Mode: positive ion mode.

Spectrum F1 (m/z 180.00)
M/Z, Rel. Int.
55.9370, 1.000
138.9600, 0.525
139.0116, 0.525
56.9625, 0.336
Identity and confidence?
Likely inorganic or metal-containing ion. This scan alone may not settle the call. Observed at 328 s.

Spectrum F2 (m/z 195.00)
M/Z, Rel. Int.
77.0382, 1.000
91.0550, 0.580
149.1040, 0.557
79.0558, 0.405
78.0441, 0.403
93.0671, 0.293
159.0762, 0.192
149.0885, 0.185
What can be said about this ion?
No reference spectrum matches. Formula: undetermined. Observed at 328 s.

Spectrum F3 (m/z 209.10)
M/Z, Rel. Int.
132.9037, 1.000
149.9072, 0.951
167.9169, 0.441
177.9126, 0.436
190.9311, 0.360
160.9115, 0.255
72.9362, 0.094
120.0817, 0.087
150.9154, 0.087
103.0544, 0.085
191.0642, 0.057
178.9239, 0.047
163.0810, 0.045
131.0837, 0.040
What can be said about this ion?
Likely inorganic or metal-containing ion. Observed at 328 s.

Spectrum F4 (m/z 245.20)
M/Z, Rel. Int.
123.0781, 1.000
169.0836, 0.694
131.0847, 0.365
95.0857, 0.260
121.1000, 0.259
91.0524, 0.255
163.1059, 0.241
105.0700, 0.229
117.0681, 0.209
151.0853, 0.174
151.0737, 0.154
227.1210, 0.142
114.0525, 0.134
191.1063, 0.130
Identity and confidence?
Likely inorganic or metal-containing ion. This scan alone may not settle the call. Observed at 329 s.

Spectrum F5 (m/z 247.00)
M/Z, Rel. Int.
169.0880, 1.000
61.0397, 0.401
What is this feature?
Likely inorganic or metal-containing ion. This scan alone may not settle the call. Observed at 329 s.

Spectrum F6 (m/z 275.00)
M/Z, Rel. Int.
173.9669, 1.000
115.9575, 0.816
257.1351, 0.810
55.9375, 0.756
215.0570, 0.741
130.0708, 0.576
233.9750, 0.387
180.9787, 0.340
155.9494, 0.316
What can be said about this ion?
Likely inorganic or metal-containing ion. This scan alone may not settle the call. Observed at 329 s.

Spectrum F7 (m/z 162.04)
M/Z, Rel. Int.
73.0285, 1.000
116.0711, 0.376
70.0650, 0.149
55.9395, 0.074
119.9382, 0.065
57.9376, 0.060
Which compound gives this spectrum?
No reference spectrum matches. Formula: undetermined. Small ions: 73.0285 C3H5O2+. Observed at 329 s.

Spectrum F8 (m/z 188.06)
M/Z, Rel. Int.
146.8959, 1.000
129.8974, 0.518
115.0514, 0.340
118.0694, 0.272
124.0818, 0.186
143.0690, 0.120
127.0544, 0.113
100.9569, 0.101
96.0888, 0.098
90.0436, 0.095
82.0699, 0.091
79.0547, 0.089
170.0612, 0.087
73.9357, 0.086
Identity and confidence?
Likely inorganic or metal-containing ion. This scan alone may not settle the call. Observed at 329 s.

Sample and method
Organism: Mus musculus
MS platform: ABI Sciex 5600 TripleTOF
Study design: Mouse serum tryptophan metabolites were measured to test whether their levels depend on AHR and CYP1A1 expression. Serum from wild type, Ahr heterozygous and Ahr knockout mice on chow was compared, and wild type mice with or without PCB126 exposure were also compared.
Genotype: wild type
Material: serum
Treatment: none (chow diet)
Study: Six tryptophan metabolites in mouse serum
